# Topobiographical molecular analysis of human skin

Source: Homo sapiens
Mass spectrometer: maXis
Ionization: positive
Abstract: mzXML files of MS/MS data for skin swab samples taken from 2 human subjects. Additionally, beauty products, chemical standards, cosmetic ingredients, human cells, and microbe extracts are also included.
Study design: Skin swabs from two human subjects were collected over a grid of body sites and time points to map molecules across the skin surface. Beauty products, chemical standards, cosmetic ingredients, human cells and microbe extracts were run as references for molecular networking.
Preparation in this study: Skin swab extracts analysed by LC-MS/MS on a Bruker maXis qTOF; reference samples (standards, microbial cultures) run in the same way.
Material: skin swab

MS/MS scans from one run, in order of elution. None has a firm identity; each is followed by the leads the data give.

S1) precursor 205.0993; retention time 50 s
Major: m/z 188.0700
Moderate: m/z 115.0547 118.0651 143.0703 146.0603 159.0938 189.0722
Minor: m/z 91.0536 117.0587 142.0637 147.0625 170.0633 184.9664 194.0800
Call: Likely Tryptophan, NC(Cc1c[nH]c2ccccc12)C(=O)O (C11H12N2O2, [M+H]+). (p = 0.80).
Assigned peaks: 91.0536 C7H7+; 115.0547 C9H7+ (loss of C2H6N2O2); 118.0651 C8H8N+ (loss of C3H5NO2); 142.0637 C10H8N+ (loss of CH5NO2); 146.0603 C9H8NO+ (loss of C2H5NO); 188.0700 C11H10NO2+ (loss of NH3)
Candidates for C11H12N2O2 [M+H]+, with the chance of each: Tryptophan, NC(Cc1c[nH]c2ccccc12)C(=O)O (80%); none of these (20%)

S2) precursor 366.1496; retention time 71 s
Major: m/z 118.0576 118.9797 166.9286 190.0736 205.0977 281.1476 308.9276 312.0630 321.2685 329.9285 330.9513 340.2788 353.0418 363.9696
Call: Best ion formula, uncertain: C16H25NNaO7+. Another ion of the same compound would help confirm this.

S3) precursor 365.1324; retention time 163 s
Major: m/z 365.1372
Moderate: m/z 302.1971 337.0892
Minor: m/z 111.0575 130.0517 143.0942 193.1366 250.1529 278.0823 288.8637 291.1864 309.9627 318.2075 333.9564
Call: Best ion formula, uncertain: C20H22NaO5+. Another ion of the same compound would help confirm this.

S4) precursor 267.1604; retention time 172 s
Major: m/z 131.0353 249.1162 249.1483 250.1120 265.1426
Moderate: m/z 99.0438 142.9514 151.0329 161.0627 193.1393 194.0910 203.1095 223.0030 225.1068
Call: Best ion formula, uncertain: C15H23O4+. This scan alone may not settle the call.

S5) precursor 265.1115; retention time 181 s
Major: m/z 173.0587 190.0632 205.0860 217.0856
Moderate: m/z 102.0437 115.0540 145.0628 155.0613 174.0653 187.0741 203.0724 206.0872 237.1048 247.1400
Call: Likely metal adduct ion. (p = 0.55)

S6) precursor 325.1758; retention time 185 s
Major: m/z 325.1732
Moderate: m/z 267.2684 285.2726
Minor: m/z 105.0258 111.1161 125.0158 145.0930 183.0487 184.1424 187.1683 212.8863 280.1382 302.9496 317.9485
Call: Best ion formula, uncertain: C14H26N2NaO5+. Another ion of the same compound would help confirm this.

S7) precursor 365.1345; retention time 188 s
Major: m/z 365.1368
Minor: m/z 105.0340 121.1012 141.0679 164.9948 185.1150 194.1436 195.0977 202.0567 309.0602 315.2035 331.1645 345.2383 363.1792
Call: Best ion formula, uncertain: C20H22NaO5+. Another ion of the same compound would help confirm this.

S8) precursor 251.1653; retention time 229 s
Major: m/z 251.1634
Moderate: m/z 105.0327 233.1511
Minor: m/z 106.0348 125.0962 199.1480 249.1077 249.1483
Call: Best ion formula, uncertain: C15H23O3+. (p = 0.68).
Assigned peaks: 105.0327 C7H5O+; 125.0962 C8H13O+; 233.1511 C15H21O2+ (loss of H2O); 251.1634 precursor
Candidates for C15H22O3 [M+H]+, with the chance of each: Nardosinone, CC1CCC=C2C(=O)CC3OOC(C)(C)C3C21C (42%); none of these (58%)

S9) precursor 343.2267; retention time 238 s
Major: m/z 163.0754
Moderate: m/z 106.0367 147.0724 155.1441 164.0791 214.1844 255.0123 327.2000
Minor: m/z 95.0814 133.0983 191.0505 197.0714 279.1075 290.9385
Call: Tentatively Grindelic acid, CC1=CCC2C(C)(C)CCCC2(C)C12CCC(C)(CC(=O)O)O2 or a related isomer (C20H32O3, [M+Na]+). (p = 0.58).
Assigned peaks: 163.0754 C10H11O2+
Candidates for C20H32O3 [M+Na]+, with the chance of each: Grindelic acid, CC1=CCC2C(C)(C)CCCC2(C)C12CCC(C)(CC(=O)O)O2 (43%); none of these (57%)

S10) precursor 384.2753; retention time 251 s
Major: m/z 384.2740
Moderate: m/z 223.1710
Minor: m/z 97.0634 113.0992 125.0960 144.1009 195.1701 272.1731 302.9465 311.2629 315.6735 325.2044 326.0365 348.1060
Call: Best ion formula, uncertain: C21H38NO5+.

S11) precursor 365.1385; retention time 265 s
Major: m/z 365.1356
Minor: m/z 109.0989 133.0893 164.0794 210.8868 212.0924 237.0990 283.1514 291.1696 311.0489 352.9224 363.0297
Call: Composition C20H22NaO5+; not identified further. Another ion of the same compound would help confirm this.

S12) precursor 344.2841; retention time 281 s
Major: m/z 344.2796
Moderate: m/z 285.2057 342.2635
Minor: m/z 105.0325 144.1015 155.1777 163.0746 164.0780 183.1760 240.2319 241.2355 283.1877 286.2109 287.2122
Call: Best ion formula, uncertain: C19H38NO4+. (p = 0.79).
Assigned peaks: 105.0325 C7H5O+; 144.1015 C7H14NO2+; 155.1777 C11H23+; 163.0746 C10H11O2+; 240.2319 C15H30NO+; 285.2057 C16H29O4+ (loss of C3H9N); 344.2796 precursor

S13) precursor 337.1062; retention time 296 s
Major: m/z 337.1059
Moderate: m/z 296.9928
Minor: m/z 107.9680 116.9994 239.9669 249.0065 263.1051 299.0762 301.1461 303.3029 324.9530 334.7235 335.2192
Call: Best ion formula, uncertain: C18H18NaO5+. Another ion of the same compound would help confirm this.

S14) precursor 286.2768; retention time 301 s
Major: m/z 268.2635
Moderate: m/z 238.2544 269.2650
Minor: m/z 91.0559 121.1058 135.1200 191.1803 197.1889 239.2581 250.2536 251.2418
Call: Tentatively 1-aminoheptadec-3-ene-1,2-diol, CCCCCCCCCCCCCC=CC(O)C(N)O or a related isomer (C17H35NO2, [M+H]+). (p = 0.51).
Assigned peaks: 238.2544 C16H32N+ (loss of CH4O2); 250.2536 C17H32N+ (loss of 2 H2O); 268.2635 C17H34NO+ (loss of H2O)

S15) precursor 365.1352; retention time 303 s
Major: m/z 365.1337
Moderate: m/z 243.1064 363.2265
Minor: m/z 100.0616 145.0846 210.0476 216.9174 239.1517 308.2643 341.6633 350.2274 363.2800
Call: Best ion formula, uncertain: C20H22NaO5+. Another ion of the same compound would help confirm this.

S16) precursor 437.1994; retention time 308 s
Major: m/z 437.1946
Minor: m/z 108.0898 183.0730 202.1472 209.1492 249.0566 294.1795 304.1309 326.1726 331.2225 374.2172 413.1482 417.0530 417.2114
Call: Best ion formula, uncertain: C22H27FN4NaO3+. Another ion of the same compound would help confirm this. (p = 0.52).
Assigned peaks: 183.0730 C6H12N2NaO3+; 209.1492 C11H22NaO2+; 437.1946 precursor

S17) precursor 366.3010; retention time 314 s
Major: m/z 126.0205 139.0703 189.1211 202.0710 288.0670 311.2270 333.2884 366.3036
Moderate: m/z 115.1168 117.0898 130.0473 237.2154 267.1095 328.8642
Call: Best ion formula, uncertain: C20H41NNaO3+. Another ion of the same compound would help confirm this.

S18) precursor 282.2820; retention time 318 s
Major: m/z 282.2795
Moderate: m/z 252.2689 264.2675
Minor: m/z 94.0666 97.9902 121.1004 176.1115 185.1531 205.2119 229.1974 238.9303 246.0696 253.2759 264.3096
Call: Best ion formula, uncertain: C18H36NO+. (p = 0.79).
Assigned peaks: 121.1004 C9H13+; 252.2689 C17H34N+ (loss of CH2O); 264.2675 C18H34N+ (loss of H2O); 282.2795 precursor

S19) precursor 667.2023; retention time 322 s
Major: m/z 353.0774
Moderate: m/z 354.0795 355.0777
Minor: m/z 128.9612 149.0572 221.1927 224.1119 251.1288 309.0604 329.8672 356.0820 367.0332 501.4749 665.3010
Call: Best ion formula, uncertain: C32H36NaO14+. This scan alone may not settle the call. (p = 0.67)

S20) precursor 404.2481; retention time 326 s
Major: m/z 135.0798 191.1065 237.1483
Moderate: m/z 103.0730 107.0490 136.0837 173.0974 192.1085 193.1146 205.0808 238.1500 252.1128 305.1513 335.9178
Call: Best ion formula, uncertain: C23H34NO5+. (p = 0.58).
Assigned peaks: 103.0730 C5H11O2+; 107.0490 C7H7O+; 135.0798 C9H11O+; 191.1065 C12H15O2+; 237.1483 C14H21O3+; 305.1513 C21H21O2+ (loss of C2H13NO3)
Candidates for C23H30O5 [M+NH4]+, with the chance of each: CCOCC(O)COc1ccc(C(C)(C)c2ccc(OCC3CO3)cc2)cc1 (38%); none of these (62%)

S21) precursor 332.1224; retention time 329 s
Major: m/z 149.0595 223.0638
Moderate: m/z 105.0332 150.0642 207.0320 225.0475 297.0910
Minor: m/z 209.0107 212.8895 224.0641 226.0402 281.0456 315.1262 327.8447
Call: Best ion formula, uncertain: C15H15N7NaO+.

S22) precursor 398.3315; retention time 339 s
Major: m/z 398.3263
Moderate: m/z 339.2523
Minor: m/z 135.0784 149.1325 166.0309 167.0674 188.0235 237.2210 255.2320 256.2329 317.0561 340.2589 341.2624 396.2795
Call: Best ion formula, uncertain: C23H44NO4+. (p = 0.58).
Assigned peaks: 237.2210 C16H29O+; 255.2320 C16H31O2+; 339.2523 C20H35O4+ (loss of C3H9N); 398.3263 precursor

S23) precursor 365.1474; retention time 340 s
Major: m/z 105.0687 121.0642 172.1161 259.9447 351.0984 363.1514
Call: Best ion formula, uncertain: C19H22N2NaO4+. Another ion of the same compound would help confirm this.

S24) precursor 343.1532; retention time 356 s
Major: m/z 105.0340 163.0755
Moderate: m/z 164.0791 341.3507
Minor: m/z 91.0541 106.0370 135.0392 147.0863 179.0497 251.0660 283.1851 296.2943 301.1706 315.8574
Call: [M+H]+ of C20H22O5; best candidate, uncertain: Di(propylene glycol) dibenzoate, CC(COCC(C)OC(=O)c1ccccc1)OC(=O)c1ccccc1. This scan alone may not settle the call. (p = 0.62).
Assigned peaks: 91.0541 C7H7+; 105.0340 C7H5O+; 163.0755 C10H11O2+; 179.0497 C13H7O+
Candidates for C20H22O5 [M+H]+, with the chance of each: Di(propylene glycol) dibenzoate, CC(COCC(C)OC(=O)c1ccccc1)OC(=O)c1ccccc1 (62%); 3-(3-benzoyloxypropoxy)propyl benzoate, O=C(OCCCOCCCOC(=O)c1ccccc1)c1ccccc1 (9%); 2-(2-benzoyloxypropoxy)propyl benzoate, CC(COC(=O)c1ccccc1)OCC(C)OC(=O)c1ccccc1 (7%); none of these (22%)

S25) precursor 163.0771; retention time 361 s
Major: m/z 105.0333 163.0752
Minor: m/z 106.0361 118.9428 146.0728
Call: Best ion formula, uncertain: C10H11O2+. (p = 0.60).
Assigned peaks: 105.0333 C7H5O+ (loss of C3H6O); 163.0752 precursor
Candidates for C10H10O2 [M+H]+, with the chance of each: Allyl benzoate, C=CCOC(=O)c1ccccc1 (34%); none of these (66%)

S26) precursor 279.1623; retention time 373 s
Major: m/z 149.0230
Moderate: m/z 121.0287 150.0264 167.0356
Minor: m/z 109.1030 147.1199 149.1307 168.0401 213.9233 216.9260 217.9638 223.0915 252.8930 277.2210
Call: Tentatively Dibutyl phthalate, CCCCOC(=O)c1ccccc1C(=O)OCCCC or a related isomer (C16H22O4, [M+H]+). Likely class: Benzene and substituted derivatives. (p = 0.50).
Assigned peaks: 121.0287 C7H5O2+; 149.0230 C8H5O3+; 149.1307 C11H17+
Candidates for C16H22O4 [M+H]+, with the chance of each: Dibutyl phthalate, CCCCOC(=O)c1ccccc1C(=O)OCCCC (50%); Diisobutyl phthalate, CC(C)COC(=O)c1ccccc1C(=O)OCC(C)C (15%); MEHP, CCCCC(CC)COC(=O)c1ccccc1C(=O)O (3%); none of these (32%)

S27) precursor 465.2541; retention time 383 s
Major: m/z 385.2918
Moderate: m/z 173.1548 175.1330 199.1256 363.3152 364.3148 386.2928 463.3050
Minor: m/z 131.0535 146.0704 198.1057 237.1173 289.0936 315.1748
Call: Best ion formula, uncertain: C20H43NaO8P+. Another ion of the same compound would help confirm this. (p = 0.59).
Assigned peaks: 175.1330 C9H19O3+; 385.2918 C20H42NaO5+ (loss of HPO3)

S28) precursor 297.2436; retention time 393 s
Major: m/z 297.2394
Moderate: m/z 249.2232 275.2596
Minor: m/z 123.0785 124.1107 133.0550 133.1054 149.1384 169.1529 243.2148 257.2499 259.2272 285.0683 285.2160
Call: Best ion formula, uncertain: C18H33O3+. This scan alone may not settle the call.

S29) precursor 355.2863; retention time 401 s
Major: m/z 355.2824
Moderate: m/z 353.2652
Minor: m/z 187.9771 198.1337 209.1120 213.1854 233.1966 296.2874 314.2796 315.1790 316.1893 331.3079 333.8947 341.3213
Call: Best ion formula, uncertain: C21H39O4+. This scan alone may not settle the call.
